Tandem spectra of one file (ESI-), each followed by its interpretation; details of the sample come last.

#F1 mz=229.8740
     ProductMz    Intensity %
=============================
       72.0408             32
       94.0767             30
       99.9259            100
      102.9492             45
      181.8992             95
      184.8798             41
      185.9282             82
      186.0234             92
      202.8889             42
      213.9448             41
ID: Reads as inorganic or metal-containing ion. The spectrum may be mixed. Retention 3.7 min. CE 40.

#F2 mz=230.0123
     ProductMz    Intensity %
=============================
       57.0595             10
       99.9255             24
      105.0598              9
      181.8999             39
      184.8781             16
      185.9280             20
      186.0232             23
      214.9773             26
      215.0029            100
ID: Reads as inorganic or metal-containing ion. A better scan would help confirm this. The spectrum may be mixed. Retention 3.7 min. CE 40.

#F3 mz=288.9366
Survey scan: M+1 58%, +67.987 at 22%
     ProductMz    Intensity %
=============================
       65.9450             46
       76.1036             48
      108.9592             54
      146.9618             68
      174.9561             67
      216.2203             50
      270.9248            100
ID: Reads as inorganic or metal-containing ion. Retention 3.7 min. CE 40.

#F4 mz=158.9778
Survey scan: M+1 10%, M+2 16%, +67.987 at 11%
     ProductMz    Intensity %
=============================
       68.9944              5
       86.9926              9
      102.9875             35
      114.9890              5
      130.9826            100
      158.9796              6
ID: Likely magnesium adduct ion: MgC3H3O6-. Retention 3.7 min. CE 40.

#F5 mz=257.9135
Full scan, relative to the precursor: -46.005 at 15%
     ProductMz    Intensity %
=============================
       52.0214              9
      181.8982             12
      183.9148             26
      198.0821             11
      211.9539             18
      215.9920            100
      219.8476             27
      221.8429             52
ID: Reads as inorganic or metal-containing ion. Retention 3.7 min. CE 40.

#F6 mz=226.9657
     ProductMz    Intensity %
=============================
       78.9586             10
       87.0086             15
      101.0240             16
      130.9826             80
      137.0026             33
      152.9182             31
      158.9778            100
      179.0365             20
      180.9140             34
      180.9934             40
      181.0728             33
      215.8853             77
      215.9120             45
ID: Reads as inorganic or metal-containing ion. The spectrum may be mixed. Retention 3.7 min. CE 40.

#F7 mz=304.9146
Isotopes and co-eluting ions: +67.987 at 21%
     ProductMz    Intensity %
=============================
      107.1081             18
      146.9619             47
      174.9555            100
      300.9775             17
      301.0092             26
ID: Reads as inorganic or metal-containing ion. Retention 3.7 min. CE 40.

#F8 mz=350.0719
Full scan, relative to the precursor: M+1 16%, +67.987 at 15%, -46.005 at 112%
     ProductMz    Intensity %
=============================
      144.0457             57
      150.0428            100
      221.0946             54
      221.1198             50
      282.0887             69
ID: Best ion formula, uncertain: C11H13N5NaO7-. This ion alone may not settle the call. Some main peaks are unassigned, so the spectrum may be mixed. Retention 3.7 min. CE 40.

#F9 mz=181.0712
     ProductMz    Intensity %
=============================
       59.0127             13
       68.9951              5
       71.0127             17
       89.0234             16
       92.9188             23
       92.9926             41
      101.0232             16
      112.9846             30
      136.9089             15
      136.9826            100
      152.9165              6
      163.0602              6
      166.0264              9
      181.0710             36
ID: The ion is C6H13O6-. A better scan would help confirm this. Some main peaks are unassigned, so the spectrum may be mixed. The spectrum may be mixed. Retention 3.7 min. CE 40.

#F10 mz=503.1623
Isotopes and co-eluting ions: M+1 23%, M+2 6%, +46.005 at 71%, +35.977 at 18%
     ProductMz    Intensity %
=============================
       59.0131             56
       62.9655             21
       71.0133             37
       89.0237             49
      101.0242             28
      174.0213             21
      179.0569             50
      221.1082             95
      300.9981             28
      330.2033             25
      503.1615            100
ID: Precursor loses C12H20O10 to 179.0569. Retention 3.7 min. CE 40.

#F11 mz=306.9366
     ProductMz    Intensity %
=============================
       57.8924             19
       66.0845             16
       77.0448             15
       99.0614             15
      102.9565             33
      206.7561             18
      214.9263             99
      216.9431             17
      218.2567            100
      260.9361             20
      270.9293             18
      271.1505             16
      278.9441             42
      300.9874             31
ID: Reads as inorganic or metal-containing ion. A better scan would help confirm this. The spectrum may be mixed. Retention 3.7 min. CE 40.

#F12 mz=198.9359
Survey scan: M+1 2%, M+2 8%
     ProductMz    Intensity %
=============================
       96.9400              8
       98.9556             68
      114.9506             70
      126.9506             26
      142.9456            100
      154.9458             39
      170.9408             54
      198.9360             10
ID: Reads as inorganic or metal-containing ion. Retention 3.7 min. CE 40.

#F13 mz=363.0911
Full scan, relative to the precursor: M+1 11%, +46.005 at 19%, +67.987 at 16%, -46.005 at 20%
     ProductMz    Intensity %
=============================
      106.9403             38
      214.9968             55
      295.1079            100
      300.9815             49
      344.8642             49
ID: Best ion formula, uncertain: C12H20NaO11-. This ion alone may not settle the call. Some main peaks are unassigned, so the spectrum may be mixed. Retention 3.7 min. CE 40.

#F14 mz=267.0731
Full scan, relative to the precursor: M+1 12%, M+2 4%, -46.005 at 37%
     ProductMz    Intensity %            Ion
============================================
      135.0304            100     C5H3N4O-
      151.0261             21    C7H5NO3-•
      198.9372             15
      267.0712             69    precursor
ID: Best ion formula, uncertain: C10H11N4O5-. Retention 3.7 min. CE 40.

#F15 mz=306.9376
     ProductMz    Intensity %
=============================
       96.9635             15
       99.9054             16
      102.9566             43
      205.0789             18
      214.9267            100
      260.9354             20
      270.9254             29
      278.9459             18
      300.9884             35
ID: Reads as inorganic or metal-containing ion. The spectrum may be mixed. Retention 3.7 min. CE 40.

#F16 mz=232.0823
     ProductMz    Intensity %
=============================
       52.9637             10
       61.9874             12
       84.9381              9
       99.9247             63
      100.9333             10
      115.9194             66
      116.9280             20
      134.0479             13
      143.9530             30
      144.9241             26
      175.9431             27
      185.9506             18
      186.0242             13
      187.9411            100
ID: Reads as inorganic or metal-containing ion. The spectrum may be mixed. Retention 3.7 min. CE 40.

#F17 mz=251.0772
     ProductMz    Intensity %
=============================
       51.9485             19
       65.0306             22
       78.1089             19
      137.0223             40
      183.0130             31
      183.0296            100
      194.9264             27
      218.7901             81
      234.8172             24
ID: Best ion formula, uncertain: C9H15O8-. Some main peaks are unassigned, so the spectrum may be mixed. The spectrum may be mixed. Retention 3.7 min. CE 40.

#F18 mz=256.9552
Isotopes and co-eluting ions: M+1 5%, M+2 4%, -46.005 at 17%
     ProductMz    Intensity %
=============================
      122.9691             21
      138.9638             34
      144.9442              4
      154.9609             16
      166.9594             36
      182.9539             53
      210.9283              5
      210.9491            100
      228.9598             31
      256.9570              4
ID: Reads as inorganic or metal-containing ion. Retention 3.8 min. CE 40.

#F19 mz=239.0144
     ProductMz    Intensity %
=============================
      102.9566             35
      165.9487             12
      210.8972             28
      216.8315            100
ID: Reads as inorganic or metal-containing ion. The spectrum may be mixed. Retention 3.8 min. CE 40.

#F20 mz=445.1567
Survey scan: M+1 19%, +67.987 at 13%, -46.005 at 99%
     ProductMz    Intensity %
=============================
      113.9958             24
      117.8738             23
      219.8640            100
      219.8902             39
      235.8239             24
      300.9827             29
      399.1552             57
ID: Best ion formula, uncertain: C16H29O14-. This ion alone may not settle the call. Some main peaks are unassigned, so the spectrum may be mixed. Retention 3.8 min. CE 40.

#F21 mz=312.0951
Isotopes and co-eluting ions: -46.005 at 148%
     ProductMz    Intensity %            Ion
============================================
      134.0459            100      C5H4N5-
      201.0297             20
      215.7856             25
      301.0010             26
ID: Best ion formula, uncertain: C11H14N5O6-. Retention 3.8 min. CE 40.

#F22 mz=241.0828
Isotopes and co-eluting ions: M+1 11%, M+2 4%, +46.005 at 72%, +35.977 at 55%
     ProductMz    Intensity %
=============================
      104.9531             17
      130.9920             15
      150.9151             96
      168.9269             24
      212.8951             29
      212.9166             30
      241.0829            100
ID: Reads as inorganic or metal-containing ion. Retention 3.8 min. CE 40.

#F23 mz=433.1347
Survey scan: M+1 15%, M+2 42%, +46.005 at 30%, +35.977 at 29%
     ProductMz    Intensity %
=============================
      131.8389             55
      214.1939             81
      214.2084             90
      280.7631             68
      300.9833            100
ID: Best ion formula, uncertain: C18H25O12-. A better scan would help confirm this. Some main peaks are unassigned, so the spectrum may be mixed. Retention 3.8 min. CE 40.

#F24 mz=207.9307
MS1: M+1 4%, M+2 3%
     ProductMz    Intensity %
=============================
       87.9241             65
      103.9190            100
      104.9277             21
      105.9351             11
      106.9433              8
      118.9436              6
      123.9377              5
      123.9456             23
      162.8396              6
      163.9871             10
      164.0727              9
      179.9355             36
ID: Reads as inorganic or metal-containing ion. Retention 3.8 min. CE 40.

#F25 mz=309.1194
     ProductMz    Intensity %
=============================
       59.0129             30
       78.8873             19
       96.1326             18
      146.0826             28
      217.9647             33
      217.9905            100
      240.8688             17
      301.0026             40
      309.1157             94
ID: Best ion formula, uncertain: C12H21O9-. A better scan would help confirm this. Some main peaks are unassigned, so the spectrum may be mixed. The spectrum may be mixed. Retention 3.8 min. CE 40.

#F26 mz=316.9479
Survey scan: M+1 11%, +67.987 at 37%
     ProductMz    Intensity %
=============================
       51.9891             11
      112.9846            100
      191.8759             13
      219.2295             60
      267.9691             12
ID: Reads as inorganic or metal-containing ion. Retention 3.8 min. CE 40.

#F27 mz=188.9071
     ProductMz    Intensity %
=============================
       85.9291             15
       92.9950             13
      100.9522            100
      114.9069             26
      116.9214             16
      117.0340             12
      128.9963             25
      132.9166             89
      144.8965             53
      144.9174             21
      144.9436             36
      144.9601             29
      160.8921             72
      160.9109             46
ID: Reads as inorganic or metal-containing ion. The spectrum may be mixed. Retention 3.8 min. CE 40.

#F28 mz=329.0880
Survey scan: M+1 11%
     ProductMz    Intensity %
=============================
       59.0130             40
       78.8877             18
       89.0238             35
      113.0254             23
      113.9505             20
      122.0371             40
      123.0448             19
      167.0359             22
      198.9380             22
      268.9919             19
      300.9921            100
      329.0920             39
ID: The ion is C14H17O9-. A better scan would help confirm this. Retention 3.8 min. CE 40.

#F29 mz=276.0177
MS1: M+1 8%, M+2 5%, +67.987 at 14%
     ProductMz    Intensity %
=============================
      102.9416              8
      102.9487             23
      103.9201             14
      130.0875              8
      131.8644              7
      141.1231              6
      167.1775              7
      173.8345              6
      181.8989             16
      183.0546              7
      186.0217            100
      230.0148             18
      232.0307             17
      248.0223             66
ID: Ranked ion formulas (unconfirmed): C9H10NO7S-, score 0.50. If C9H10NO7S-: main product ions: 248.0223 C8H10NO6S-, 186.0217 C7H8NO3S-. Retention 3.8 min. CE 40.

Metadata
Sample origin: Triticum aestivum
Acquired on: Thermo Q Exactive HF-X Orbitrap
Study design: Two high-quality wheat cultivars with different processing quality were compared by untargeted metabolomics of mature grains. The design compares cultivar ZM7698 with ZM22 (the control), with six replicates each, in positive and negative ionisation modes.
Method: negative polarity, C18
Material: grain
Extract: 80% methanol
Strain: Zhengmai 7698
Sample metadata: cultivar: ZM7698
Data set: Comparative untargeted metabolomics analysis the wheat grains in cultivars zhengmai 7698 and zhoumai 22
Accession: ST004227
